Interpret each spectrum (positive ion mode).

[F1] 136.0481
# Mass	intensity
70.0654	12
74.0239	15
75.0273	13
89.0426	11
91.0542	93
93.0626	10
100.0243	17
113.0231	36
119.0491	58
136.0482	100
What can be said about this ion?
Ion formula C4H7N3NaO+; adduct and structure open. Another ion of the same compound would help confirm this. Observed at 17 s.

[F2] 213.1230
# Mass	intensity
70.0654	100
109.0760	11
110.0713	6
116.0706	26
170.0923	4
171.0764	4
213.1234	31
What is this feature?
Likely Pro-Pro, O=C(O)C1CCCN1C(=O)C1CCCN1 or a close isomer (C10H16N2O3, [M+H]+). Confidence 0.72. Observed at 18 s.
Candidates for C10H16N2O3 [M+H]+, with the chance of each: Pro-Pro, O=C(O)C1CCCN1C(=O)C1CCCN1 (72%) | none of these (28%)
Fragment ions: m/z 213.1234 C10H17N2O3+ (precursor) | m/z 171.0764 C7H11N2O3+ loss of C3H6 | m/z 116.0706 C5H10NO2+ loss of C5H7NO | m/z 109.0760 C6H9N2+ loss of C4H8O3 | m/z 70.0654 C4H8N+ loss of C6H9NO3

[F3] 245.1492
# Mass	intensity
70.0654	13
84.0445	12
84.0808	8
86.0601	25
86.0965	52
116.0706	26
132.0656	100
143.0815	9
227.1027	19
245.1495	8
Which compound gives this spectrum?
Tentatively CC(C)CC(N)C(=O)N1CC(O)CC1C(=O)O or a related isomer (C11H20N2O4, [M+H]+). Class: Carboxylic acids and derivatives. Confidence 0.64. Observed at 18 s.
Candidates for C11H20N2O4 [M+H]+, with the chance of each: CC(C)CC(N)C(=O)N1CC(O)CC1C(=O)O (64%) | isoleucyl-hydroxyproline, CCC(C)C(N)C(=O)N1CC(O)CC1C(=O)O (13%) | none of these (23%)
Fragment ions: m/z 245.1495 C11H21N2O4+ (precursor) | m/z 143.0815 C6H11N2O2+ loss of C5H10O2 | m/z 132.0656 C5H10NO3+ loss of C6H11NO | m/z 116.0706 C5H10NO2+ loss of C6H11NO2 | m/z 86.0965 C5H12N+ loss of C6H9NO4 | m/z 86.0601 C4H8NO+ loss of C7H13NO3 | m/z 84.0808 C5H10N+ loss of C6H11NO4 | m/z 84.0445 C4H6NO+ loss of C7H15NO3 | m/z 70.0654 C4H8N+ loss of C7H13NO4

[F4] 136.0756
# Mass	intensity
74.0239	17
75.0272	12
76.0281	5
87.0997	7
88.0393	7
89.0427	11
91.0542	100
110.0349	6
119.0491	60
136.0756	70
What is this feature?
Ion formula C8H10NO+; adduct and structure open. A better scan would help confirm this. Confidence 0.98. Observed at 19 s.
Fragment ions: m/z 136.0756 C8H10NO+ (precursor) | m/z 119.0491 C8H7O+ loss of NH3 | m/z 91.0542 C7H7+ loss of CH3NO

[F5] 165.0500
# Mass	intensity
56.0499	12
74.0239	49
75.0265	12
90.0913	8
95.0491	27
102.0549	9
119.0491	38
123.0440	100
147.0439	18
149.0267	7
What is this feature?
Reads as magnesium adduct ion (MgC6H9N2O2+). A better scan would help confirm this. Confidence 0.89. Observed at 19 s.

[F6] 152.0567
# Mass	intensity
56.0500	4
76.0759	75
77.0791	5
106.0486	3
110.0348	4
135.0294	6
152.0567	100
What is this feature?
Tentative composition C5H6N5O+. A better scan would help confirm this. Observed at 19 s.

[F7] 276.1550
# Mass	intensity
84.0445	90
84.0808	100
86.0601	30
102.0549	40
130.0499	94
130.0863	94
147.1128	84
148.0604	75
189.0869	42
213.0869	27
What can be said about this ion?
C11H22N3O5+; most likely C11H21N3O5 as [M+H]+. No structure assigned. A better scan would help confirm this. Confidence 0.91. Observed at 19 s.
Fragment ions: m/z 213.0869 C9H13N2O4+ loss of C2H9NO | m/z 189.0869 C7H13N2O4+ loss of C4H9NO | m/z 148.0604 C5H10NO4+ loss of C6H12N2O | m/z 147.1128 C6H15N2O2+ loss of C5H7NO3 | m/z 130.0863 C6H12NO2+ loss of C5H10N2O3 | m/z 130.0499 C5H8NO3+ loss of C6H14N2O2 | m/z 102.0549 C4H8NO2+ loss of C7H14N2O3 | m/z 86.0601 C4H8NO+ loss of C7H14N2O4 | m/z 84.0808 C5H10N+ loss of C6H12N2O5 | m/z 84.0445 C4H6NO+ loss of C7H16N2O4

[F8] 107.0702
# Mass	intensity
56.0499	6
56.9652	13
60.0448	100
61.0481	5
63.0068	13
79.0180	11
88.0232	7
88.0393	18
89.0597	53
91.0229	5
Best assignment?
C4H11O3+; most likely C4H10O3 as [M+H]+. No structure assigned. Much of the strong signal is not assigned to this ion. Observed at 21 s.

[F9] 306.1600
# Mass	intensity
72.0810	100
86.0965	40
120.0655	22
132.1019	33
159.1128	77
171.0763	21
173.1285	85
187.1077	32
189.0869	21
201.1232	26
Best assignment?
Small ions: 171.0763 C7H11N2O3+, 86.0965 C5H12N+, 72.0810 C4H10N+. Possible markers: 86.0965 (leucine or isoleucine immonium). Observed at 21 s.

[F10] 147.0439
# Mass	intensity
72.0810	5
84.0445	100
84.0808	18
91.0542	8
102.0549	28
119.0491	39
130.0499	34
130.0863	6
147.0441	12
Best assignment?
Mass differences fit CO to 119.0491. Small ions: 91.0542 C7H7+, 84.0808 C5H10N+, 84.0445 C4H6NO+. Possible markers: 84.0808 (lysine or pipecolate immonium), 84.0445 (glutamate or glutamine fragment). Observed at 22 s.

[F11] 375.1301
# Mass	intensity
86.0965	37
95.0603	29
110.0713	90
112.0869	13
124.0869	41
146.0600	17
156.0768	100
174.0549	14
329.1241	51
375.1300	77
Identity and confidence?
C17H19N4O6+; most likely C17H18N4O6 as [M+H]+. No structure assigned. Confidence 0.76. Observed at 24 s.
Fragment ions: m/z 375.1300 C17H19N4O6+ (precursor) | m/z 329.1241 C16H17N4O4+ loss of CH2O2 | m/z 174.0549 C10H8NO2+ | m/z 156.0768 C6H10N3O2+ | m/z 146.0600 C9H8NO+ | m/z 124.0869 C6H10N3+ | m/z 112.0869 C5H10N3+ | m/z 110.0713 C5H8N3+ | m/z 95.0603 C5H7N2+ | m/z 86.0965 C5H12N+

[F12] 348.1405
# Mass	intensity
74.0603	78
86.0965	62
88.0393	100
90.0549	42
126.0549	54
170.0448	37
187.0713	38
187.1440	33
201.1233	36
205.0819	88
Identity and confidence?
Tentative composition C13H22N3O8+. Confidence 0.61. Observed at 25 s.
Fragment ions: m/z 205.0819 C7H13N2O5+ loss of C6H9NO3 | m/z 201.1233 C9H17N2O3+ loss of C4H5NO5 | m/z 187.1440 C9H19N2O2+ loss of C4H3NO6 | m/z 187.0713 C7H11N2O4+ loss of C6H11NO4 | m/z 170.0448 C7H8NO4+ loss of C6H14N2O4 | m/z 126.0549 C6H8NO2+ | m/z 90.0549 C3H8NO2+ | m/z 88.0393 C3H6NO2+ | m/z 86.0965 C5H12N+ | m/z 74.0603 C3H8NO+

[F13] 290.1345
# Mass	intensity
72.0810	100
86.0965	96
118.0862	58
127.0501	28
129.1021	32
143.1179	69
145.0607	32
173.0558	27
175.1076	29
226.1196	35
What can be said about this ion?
Tentatively Asp-Gly-Val, CC(C)C(NC(=O)CNC(=O)C(N)CC(=O)O)C(=O)O or a related isomer (C11H19N3O6, [M+H]+). Confidence 0.65. Observed at 26 s.
Candidates for C11H19N3O6 [M+H]+, with the chance of each: Asp-Gly-Val, CC(C)C(NC(=O)CNC(=O)C(N)CC(=O)O)C(=O)O (65%) | Gly-Asp-Val, CC(C)C(NC(=O)C(CC(=O)O)NC(=O)CN)C(=O)O (4%) | none of these (31%)
Fragment ions: m/z 226.1196 C10H16N3O3+ loss of CH2O2 + H2O | m/z 175.1076 C7H15N2O3+ loss of C4H5NO3 | m/z 173.0558 C6H9N2O4+ loss of C5H11NO2 | m/z 145.0607 C5H9N2O3+ loss of C6H11NO3 | m/z 143.1179 C7H15N2O+ loss of C4H5NO5 | m/z 129.1021 C6H13N2O+ loss of C5H7NO5 | m/z 127.0501 C5H7N2O2+ loss of C6H13NO4 | m/z 118.0862 C5H12NO2+ loss of C6H8N2O4 | m/z 86.0965 C5H12N+ | m/z 72.0810 C4H10N+

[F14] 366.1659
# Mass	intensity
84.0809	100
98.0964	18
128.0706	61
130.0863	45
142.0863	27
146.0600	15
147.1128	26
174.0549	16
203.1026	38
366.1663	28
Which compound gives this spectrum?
Tentative composition C17H24N3O6+. Confidence 0.59. Observed at 27 s.
Fragment ions: m/z 366.1663 C17H24N3O6+ (precursor) | m/z 203.1026 C8H15N2O4+ loss of C9H9NO2 | m/z 174.0549 C10H8NO2+ loss of C7H16N2O4 | m/z 147.1128 C6H15N2O2+ | m/z 146.0600 C9H8NO+ | m/z 142.0863 C7H12NO2+ | m/z 130.0863 C6H12NO2+ | m/z 128.0706 C6H10NO2+ | m/z 98.0964 C6H12N+ | m/z 84.0809 C5H10N+

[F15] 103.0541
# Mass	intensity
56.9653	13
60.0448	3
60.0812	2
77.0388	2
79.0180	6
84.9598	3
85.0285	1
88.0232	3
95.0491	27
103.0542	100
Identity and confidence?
Ion formula C8H7+; adduct and structure open. A better scan would help confirm this. Observed at 28 s.

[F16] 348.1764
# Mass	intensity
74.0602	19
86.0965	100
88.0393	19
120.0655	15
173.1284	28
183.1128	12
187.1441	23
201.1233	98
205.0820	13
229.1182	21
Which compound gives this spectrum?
Tentatively Ile-Asp-Thr, CCC(C)C(N)C(=O)NC(CC(=O)O)C(=O)NC(C(=O)O)C(C)O or a related isomer (C14H25N3O7, [M+H]+). Confidence 0.52. Observed at 29 s.
Candidates for C14H25N3O7 [M+H]+, with the chance of each: Ile-Asp-Thr, CCC(C)C(N)C(=O)NC(CC(=O)O)C(=O)NC(C(=O)O)C(C)O (35%) | Leu-Asp-Thr, CC(C)CC(N)C(=O)NC(CC(=O)O)C(=O)NC(C(=O)O)C(C)O (5%) | none of these (60%)
Fragment ions: m/z 229.1182 C10H17N2O4+ loss of C4H9NO3 | m/z 205.0820 C7H13N2O5+ loss of C7H13NO2 | m/z 201.1233 C9H17N2O3+ loss of C5H9NO4 | m/z 187.1441 C9H19N2O2+ loss of C5H7NO5 | m/z 183.1128 C9H15N2O2+ loss of C5H11NO5 | m/z 173.1284 C8H17N2O2+ loss of C6H9NO5 | m/z 120.0655 C4H10NO3+ | m/z 88.0393 C3H6NO2+ | m/z 86.0965 C5H12N+ | m/z 74.0602 C3H8NO+

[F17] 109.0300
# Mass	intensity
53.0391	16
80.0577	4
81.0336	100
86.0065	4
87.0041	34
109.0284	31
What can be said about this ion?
C6H5O2+; most likely C6H4O2 as [M+H]+. No structure assigned. Confidence 0.80. Observed at 30 s.
Candidates for C6H4O2 [M+H]+, with the chance of each: 1,4-benzoquinone, O=C1C=CC(=O)C=C1 (30%) | 1,2-Benzoquinone, O=C1C=CC=CC1=O (7%) | 7-oxabicyclo[2.2.1]hepta-3,5-dien-2-one, O=C1C=C2C=CC1O2 (4%) | none of these (59%)
Fragment ions: m/z 109.0284 C6H5O2+ (precursor) | m/z 81.0336 C5H5O+ loss of CO | m/z 53.0391 C4H5+ loss of C2O2

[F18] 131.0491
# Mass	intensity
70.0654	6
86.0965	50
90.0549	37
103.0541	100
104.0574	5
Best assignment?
Mass differences fit CO to 103.0541. Small ions: 103.0541 C8H7+, 70.0654 C4H8N+. Observed at 31 s.

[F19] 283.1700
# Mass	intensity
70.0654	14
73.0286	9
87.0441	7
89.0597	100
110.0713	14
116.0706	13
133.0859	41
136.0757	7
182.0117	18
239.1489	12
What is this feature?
Small ions: 89.0597 C4H9O2+, 87.0441 C4H7O2+, 73.0286 C3H5O2+, 70.0654 C4H8N+. Possible markers: 89.0597 (polyethylene glycol unit). Observed at 34 s.

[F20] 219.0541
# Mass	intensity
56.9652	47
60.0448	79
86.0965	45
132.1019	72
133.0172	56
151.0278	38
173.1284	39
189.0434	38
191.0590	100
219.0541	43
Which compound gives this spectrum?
Reads as calcium adduct ion (CaC7H15O5+). A better scan would help confirm this. Confidence 0.95. Observed at 34 s.

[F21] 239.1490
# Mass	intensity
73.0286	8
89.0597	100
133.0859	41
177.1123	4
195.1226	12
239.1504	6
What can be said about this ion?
Likely pentaethylene glycol, OCCOCCOCCOCCOCCO (C10H22O6, [M+H]+). Class: Organooxygen compounds. Confidence 0.86. Observed at 35 s.
Candidates for C10H22O6 [M+H]+, with the chance of each: pentaethylene glycol, OCCOCCOCCOCCOCCO (86%) | none of these (14%)
Fragment ions: m/z 239.1504 C10H23O6+ (precursor) | m/z 195.1226 C8H19O5+ loss of C2H4O | m/z 177.1123 C8H17O4+ (piece *CCOCCOCCOCCO) | m/z 133.0859 C6H13O3+ (piece *CCOCCOCCO) | m/z 89.0597 C4H9O2+ (piece *CCOCCO) | m/z 73.0286 C3H5O2+ loss of C7H18O4

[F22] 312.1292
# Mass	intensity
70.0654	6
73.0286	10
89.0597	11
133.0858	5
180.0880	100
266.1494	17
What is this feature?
Tentatively N2,N2-Dimethylguanosine, CN(C)c1nc2c(ncn2C2OC(CO)C(O)C2O)c(=O)[nH]1 or a related isomer (C12H17N5O5, [M+H]+). Class: Purine nucleosides. Confidence 0.53. Observed at 36 s.
Candidates for C12H17N5O5 [M+H]+, with the chance of each: N2,N2-Dimethylguanosine, CN(C)c1nc2c(ncn2C2OC(CO)C(O)C2O)c(=O)[nH]1 (17%) | OCCNc1ncnc2c1ncn2C1OC(CO)C(O)C1O (3%) | none of these (80%)
Fragment ions: m/z 180.0880 C7H10N5O+ loss of C5H8O4 | m/z 133.0858 C6H13O3+ loss of C6H5N5O2 | m/z 89.0597 C4H9O2+ | m/z 73.0286 C3H5O2+ | m/z 70.0654 C4H8N+

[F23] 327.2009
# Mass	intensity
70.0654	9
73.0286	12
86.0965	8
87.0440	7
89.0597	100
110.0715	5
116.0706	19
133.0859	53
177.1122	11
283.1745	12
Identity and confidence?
Likely heptaethylene glycol, OCCOCCOCCOCCOCCOCCOCCO (C14H30O8, [M+H]+). Confidence 0.80. Observed at 40 s.
Candidates for C14H30O8 [M+H]+, with the chance of each: heptaethylene glycol, OCCOCCOCCOCCOCCOCCOCCO (80%) | none of these (20%)
Fragment ions: m/z 283.1745 C12H27O7+ loss of C2H4O | m/z 177.1122 C8H17O4+ (piece *CCOCCOCCOCCO) | m/z 133.0859 C6H13O3+ (piece *CCOCCOCCO) | m/z 89.0597 C4H9O2+ (piece *CCOCCO) | m/z 87.0440 C4H7O2+ | m/z 73.0286 C3H5O2+

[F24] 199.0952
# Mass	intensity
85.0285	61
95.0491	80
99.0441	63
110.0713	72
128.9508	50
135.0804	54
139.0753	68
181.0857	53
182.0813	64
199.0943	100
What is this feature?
Mass differences fit H2O to 181.0857, C2H4O2 to 139.0753, CH2O2 + H2O to 135.0804. Small ions: 85.0285 C4H5O2+. Observed at 40 s.

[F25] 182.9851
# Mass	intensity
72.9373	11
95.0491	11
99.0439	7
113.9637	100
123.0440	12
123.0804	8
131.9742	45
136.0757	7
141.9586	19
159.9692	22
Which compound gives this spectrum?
Reads as iron adduct ion (FeC5H7N2O2+). A better scan would help confirm this. Confidence 0.92. Observed at 41 s.

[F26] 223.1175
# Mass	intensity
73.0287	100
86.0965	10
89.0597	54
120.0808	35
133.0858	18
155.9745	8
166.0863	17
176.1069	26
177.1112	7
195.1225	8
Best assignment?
Small ions: 120.0808 C8H10N+, 89.0597 C4H9O2+, 86.0965 C5H12N+, 73.0287 C3H5O2+. Possible markers: 120.0808 (phenylalanine immonium), 89.0597 (polyethylene glycol unit). Formula candidates: C10H15N4O2+, score 0.15. Observed at 42 s.

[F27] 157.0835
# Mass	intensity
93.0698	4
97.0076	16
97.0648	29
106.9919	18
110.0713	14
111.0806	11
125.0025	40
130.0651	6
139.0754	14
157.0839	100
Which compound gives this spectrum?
Tentative composition C6H14NaO3+. A better scan would help confirm this. Observed at 42 s.

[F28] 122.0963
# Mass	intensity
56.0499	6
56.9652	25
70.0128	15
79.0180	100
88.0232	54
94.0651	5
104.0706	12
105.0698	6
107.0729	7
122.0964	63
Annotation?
Ion formula C8H12N+; adduct and structure open. A better scan would help confirm this. Much of the strong signal is not assigned to this ion. Observed at 43 s.

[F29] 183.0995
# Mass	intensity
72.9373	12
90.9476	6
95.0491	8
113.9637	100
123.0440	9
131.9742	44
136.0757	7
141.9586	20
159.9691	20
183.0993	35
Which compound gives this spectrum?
Likely inorganic or metal-containing ion. A better scan would help confirm this. Confidence 0.78. Observed at 44 s.

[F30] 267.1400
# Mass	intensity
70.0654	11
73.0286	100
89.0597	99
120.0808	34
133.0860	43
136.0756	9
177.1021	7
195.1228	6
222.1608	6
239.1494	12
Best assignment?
Small ions: 89.0597 C4H9O2+, 73.0286 C3H5O2+. Possible markers: 89.0597 (polyethylene glycol unit). Observed at 44 s.

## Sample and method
Source given for the study: environmental samples
Acquired on: Q Exactive
Preparation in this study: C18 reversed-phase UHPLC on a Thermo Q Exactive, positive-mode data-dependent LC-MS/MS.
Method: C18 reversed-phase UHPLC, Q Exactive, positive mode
Study: EMP 500 Metabolomics
Tags: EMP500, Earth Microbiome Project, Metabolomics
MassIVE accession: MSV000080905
